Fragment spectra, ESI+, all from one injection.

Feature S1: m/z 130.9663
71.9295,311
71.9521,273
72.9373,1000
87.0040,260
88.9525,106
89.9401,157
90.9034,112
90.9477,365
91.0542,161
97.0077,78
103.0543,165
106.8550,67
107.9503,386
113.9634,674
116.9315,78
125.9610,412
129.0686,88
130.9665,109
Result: Likely inorganic or metal-containing ion. Estimated probability 0.80. tR 245 s.

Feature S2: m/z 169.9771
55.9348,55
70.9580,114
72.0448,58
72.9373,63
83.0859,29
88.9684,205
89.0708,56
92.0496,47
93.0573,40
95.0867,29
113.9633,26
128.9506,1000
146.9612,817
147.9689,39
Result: Likely inorganic or metal-containing ion. Estimated probability 0.80. tR 245 s.

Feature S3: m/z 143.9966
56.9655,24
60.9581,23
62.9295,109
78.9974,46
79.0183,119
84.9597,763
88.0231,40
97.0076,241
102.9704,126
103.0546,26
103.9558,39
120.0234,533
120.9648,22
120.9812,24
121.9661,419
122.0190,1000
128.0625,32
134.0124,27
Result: Likely inorganic or metal-containing ion. A better scan would help confirm this. Estimated probability 0.78. tR 246 s.

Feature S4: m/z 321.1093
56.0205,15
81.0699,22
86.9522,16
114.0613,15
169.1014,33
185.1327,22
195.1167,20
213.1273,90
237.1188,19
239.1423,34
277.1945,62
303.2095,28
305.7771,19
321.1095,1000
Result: The ion is C18H18NaO4+. This ion alone may not settle the call. tR 255 s.

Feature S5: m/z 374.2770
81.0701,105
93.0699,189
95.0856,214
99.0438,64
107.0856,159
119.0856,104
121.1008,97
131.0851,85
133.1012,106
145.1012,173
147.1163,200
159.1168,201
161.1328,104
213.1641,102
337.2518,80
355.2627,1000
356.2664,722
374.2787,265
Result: The ion is C24H37O3+. Likely class: Steroids and steroid derivatives. The selected precursor is its M+1 isotope peak. Estimated probability 0.96. tR 257 s.

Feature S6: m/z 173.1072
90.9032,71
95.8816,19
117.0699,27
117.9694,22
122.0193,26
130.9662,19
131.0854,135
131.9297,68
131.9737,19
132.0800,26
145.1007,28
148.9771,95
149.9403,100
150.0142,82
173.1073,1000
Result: The ion is C11H13N2+. A better scan would help confirm this. tR 261 s.

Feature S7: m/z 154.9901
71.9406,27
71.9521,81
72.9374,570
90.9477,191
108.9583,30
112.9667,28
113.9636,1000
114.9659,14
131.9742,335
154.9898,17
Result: Likely inorganic or metal-containing ion. Estimated probability 0.80. tR 263 s.

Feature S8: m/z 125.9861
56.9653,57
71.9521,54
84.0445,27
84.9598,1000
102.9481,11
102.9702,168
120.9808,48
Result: Reads as calcium adduct ion (CaC3H4NO2+). Estimated probability 0.65. tR 263 s.

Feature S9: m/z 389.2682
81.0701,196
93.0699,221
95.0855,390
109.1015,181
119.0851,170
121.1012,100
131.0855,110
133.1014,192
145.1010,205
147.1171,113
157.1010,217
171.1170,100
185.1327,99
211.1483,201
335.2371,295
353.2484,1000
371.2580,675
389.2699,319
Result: Likely CC(CCC(=O)O)C1CCC2C3C(O)C(O)C4CC(O)CCC4(C)C3CC(O)C12C or a close isomer (C24H40O6, [M+H-2H2O]+). Likely class: Steroids and steroid derivatives. Estimated probability 0.82. tR 264 s.
Peak assignments: 389.2699: C24H37O4+ precursor; 371.2580: C24H35O3+; 353.2484: C24H33O2+; 335.2371: C24H31O+; 211.1483: C16H19+; 185.1327: C14H17+; 171.1170: C13H15+; 157.1010: C12H13+; 147.1171: C11H15+; 145.1010: C11H13+; 133.1014: C10H13+; 131.0855: C10H11+; 121.1012: C9H13+; 119.0851: C9H11+; 109.1015: C8H13+; 95.0855: C7H11+; 93.0699: C7H9+; 81.0701: C6H9+
Candidates, with the chance of each: 3beta,7alpha,12alpha-Trihydroxychol-5-en-24-oic Acid, CC(CCC(=O)O)C1CCC2C3C(O)C=C4CC(O)CCC4(C)C3CC(O)C12C as [M+H-H2O]+ (0.11); CC(CCC(=O)O)C1CCC2C3C(O)C(O)C4CC(O)CCC4(C)C3CC(O)C12C as [M+H-2H2O]+ (0.05); CC(CCC(=O)O)C1CCC2C3C(=O)C(O)C4CC(O)CCC4(C)C3CCC12C as [M+H-H2O]+ (0.04); not listed (0.80)

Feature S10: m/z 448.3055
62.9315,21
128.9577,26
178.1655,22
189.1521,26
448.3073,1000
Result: Tentative composition C26H42NO5+. A better scan would help confirm this. tR 264 s.

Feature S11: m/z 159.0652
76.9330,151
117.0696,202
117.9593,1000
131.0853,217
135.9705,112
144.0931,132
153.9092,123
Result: Likely inorganic or metal-containing ion. A better scan would help confirm this. Estimated probability 0.78. tR 265 s.

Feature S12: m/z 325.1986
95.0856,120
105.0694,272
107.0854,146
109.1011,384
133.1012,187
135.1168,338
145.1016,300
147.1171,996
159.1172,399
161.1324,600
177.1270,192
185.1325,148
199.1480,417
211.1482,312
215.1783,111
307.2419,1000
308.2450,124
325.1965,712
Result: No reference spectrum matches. No confident formula. Low-mass fragments fit 161.1324 C12H17+, 159.1172 C12H15+, 147.1171 C11H15+, 145.1016 C11H13+, 135.1168 C10H15+, 133.1012 C10H13+, 109.1011 C8H13+, 107.0854 C8H11+, 105.0694 C8H9+, 95.0856 C7H11+. tR 270 s.

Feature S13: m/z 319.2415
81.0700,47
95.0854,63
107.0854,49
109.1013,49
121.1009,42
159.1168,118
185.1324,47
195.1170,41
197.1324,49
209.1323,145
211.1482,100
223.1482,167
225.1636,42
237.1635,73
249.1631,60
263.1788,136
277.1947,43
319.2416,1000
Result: Tentative composition C24H31+. Estimated probability 0.77. tR 270 s.
Peak assignments: 319.2416: C24H31+ precursor; 277.1947: C21H25+; 263.1788: C20H23+; 249.1631: C19H21+; 237.1635: C18H21+; 225.1636: C17H21+; 223.1482: C17H19+; 211.1482: C16H19+; 209.1323: C16H17+; 197.1324: C15H17+; 195.1170: C15H15+; 185.1324: C14H17+; 159.1168: C12H15+; 121.1009: C9H13+; 109.1013: C8H13+; 107.0854: C8H11+; 95.0854: C7H11+; 81.0700: C6H9+

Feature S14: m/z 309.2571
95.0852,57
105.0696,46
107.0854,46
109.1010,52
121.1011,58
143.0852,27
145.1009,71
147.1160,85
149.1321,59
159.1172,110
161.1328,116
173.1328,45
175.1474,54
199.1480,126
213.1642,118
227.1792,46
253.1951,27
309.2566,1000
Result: Tentative composition C23H33+. Possibly formed in the source. Estimated probability 0.90. tR 272 s.
Peak assignments: 309.2566: C23H33+ precursor; 253.1951: C19H25+; 227.1792: C17H23+; 213.1642: C16H21+; 199.1480: C15H19+; 175.1474: C13H19+; 173.1328: C13H17+; 161.1328: C12H17+; 159.1172: C12H15+; 149.1321: C11H17+; 147.1160: C11H15+; 145.1009: C11H13+; 143.0852: C11H11+; 121.1011: C9H13+; 109.1010: C8H13+; 107.0854: C8H11+; 105.0696: C8H9+; 95.0852: C7H11+

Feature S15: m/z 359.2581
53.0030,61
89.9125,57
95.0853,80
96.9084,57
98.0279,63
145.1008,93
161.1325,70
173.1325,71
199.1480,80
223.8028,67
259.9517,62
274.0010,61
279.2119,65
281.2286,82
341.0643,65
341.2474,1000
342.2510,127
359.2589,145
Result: Tentative composition C23H35O3+. Estimated probability 0.83. tR 275 s.
Peak assignments: 359.2589: C23H35O3+ precursor; 341.2474: C23H33O2+; 279.2119: C21H27+; 199.1480: C15H19+; 173.1325: C13H17+; 161.1325: C12H17+; 145.1008: C11H13+; 95.0853: C7H11+; 53.0030: C3HO+
Candidates for C23H38O5 [M+H-2H2O]+, with the chance of each: Norcholic acid, CC(CC(=O)O)C1CCC2C3C(O)CC4CC(O)CCC4(C)C3CC(O)C12C (0.30); not listed (0.70)

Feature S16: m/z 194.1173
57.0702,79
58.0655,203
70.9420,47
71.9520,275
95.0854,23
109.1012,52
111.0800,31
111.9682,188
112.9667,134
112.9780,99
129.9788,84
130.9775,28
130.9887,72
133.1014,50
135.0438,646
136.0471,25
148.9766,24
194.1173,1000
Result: C11H16NO2+; most likely C11H16NO2 as [M]+. No structure assigned. Estimated probability 0.79. tR 285 s.
Peak assignments: 194.1173: C11H16NO2+ precursor; 135.0438: C8H7O2+; 133.1014: C10H13+; 111.0800: C7H11O+; 109.1012: C8H13+; 58.0655: C3H8N+; 57.0702: C4H9+
Candidates for C11H16NO2 [M]+, with the chance of each: (4-carboxyphenyl)methyl-trimethylazanium, C[N+](C)(C)Cc1ccc(C(=O)O)cc1 (0.48); (3-carboxyphenyl)methyl-trimethylazanium, C[N+](C)(C)Cc1cccc(C(=O)O)c1 (0.03); not listed (0.49)

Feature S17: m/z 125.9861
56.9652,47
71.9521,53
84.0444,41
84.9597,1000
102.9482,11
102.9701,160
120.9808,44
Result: Reads as calcium adduct ion (CaC3H4NO2+). Estimated probability 0.65. tR 287 s.

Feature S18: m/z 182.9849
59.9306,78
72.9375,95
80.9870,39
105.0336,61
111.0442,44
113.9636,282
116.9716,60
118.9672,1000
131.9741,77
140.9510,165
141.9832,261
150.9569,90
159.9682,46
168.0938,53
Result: Likely inorganic or metal-containing ion. Estimated probability 0.80. tR 288 s.

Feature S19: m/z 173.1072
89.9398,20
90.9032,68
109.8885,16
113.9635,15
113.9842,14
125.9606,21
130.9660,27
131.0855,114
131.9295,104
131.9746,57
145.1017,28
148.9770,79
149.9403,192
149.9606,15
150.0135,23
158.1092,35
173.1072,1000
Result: The ion is C11H13N2+. A better scan would help confirm this. tR 289 s.

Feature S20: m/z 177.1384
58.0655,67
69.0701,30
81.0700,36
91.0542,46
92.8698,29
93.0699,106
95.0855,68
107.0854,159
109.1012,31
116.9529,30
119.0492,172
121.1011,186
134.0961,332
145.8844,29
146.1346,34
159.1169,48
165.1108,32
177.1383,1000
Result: C11H17N2+; most likely C11H16N2 as [M+H]+. No structure assigned. Estimated probability 0.88. tR 295 s.
Peak assignments: 177.1383: C11H17N2+ precursor; 134.0961: C9H12N+; 121.1011: C9H13+; 109.1012: C8H13+; 107.0854: C8H11+; 95.0855: C7H11+; 93.0699: C7H9+; 91.0542: C7H7+; 81.0700: C6H9+; 69.0701: C5H9+; 58.0655: C3H8N+
Candidates for C11H16N2 [M+H]+, with the chance of each: 1-(3-Methylphenyl)piperazine, Cc1cccc(N2CCNCC2)c1 (0.10); 1-(4-methylphenyl)piperazine, Cc1ccc(N2CCNCC2)cc1 (0.06); Ortho-Methylphenylpiperazine, Cc1ccccc1N1CCNCC1 (0.04); not listed (0.80)

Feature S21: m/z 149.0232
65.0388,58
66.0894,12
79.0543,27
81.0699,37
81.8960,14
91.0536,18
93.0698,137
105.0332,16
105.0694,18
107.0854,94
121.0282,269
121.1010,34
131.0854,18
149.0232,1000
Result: The ion is C8H5O3+. tR 299 s.

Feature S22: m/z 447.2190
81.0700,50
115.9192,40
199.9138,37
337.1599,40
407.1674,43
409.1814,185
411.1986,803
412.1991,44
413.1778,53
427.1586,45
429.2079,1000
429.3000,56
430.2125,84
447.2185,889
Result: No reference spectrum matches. Tentative formulas, best first: C19H36NaO10+ (61% of fragment height); C25H35O5S+ (61% of fragment height). Mass differences fit H2O to 429.2079, 2 H2O to 411.1986. tR 308 s.

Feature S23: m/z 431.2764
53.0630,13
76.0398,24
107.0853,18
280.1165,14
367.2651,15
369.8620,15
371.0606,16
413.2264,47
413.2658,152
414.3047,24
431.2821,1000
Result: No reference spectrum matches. No confident formula. Mass differences fit H2O to 413.2658. Low-mass fragments fit 107.0853 C8H11+, 76.0398 C2H6NO2+. tR 308 s.

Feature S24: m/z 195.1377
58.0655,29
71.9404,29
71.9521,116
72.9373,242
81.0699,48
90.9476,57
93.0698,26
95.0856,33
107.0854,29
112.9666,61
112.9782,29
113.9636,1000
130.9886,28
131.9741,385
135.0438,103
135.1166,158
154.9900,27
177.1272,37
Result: C12H19O2+; most likely C12H18O2 as [M+H]+. No structure assigned. Much of the strong signal is not assigned to this ion. tR 310 s.

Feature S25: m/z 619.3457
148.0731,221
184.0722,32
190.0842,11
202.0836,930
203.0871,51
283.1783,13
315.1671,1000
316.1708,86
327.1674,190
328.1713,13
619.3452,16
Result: [M+Na]+ of C33H48N4O6, probably Stercobilinogen, CCC1C(=O)NC(Cc2[nH]c(Cc3[nH]c(CC4NC(=O)C(C)C4CC)c(C)c3CCC(=O)O)c(CCC(=O)O)c2C)C1C. Estimated probability 0.77. tR 310 s.
Peak assignments: 619.3452: C33H48N4NaO6+ precursor; 202.0836: C10H13NNaO2+; 148.0731: C7H11NNaO+
Candidates for C33H48N4O6 [M+Na]+, with the chance of each: Stercobilinogen, CCC1C(=O)NC(Cc2[nH]c(Cc3[nH]c(CC4NC(=O)C(C)C4CC)c(C)c3CCC(=O)O)c(CCC(=O)O)c2C)C1C (0.77); not listed (0.23)

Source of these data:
Sample origin: Rattus norvegicus
Instrument: Q Exactive
Study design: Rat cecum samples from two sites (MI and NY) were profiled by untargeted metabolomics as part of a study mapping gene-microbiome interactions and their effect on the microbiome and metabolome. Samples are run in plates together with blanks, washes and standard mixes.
Material: cecum
Extract: 50% MeOH
Setting: site MI
Method: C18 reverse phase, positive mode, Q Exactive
Data set: CMI - SEED - Cecum Metabolomics
Keywords: rat, cecum, SEED, CMI
MassIVE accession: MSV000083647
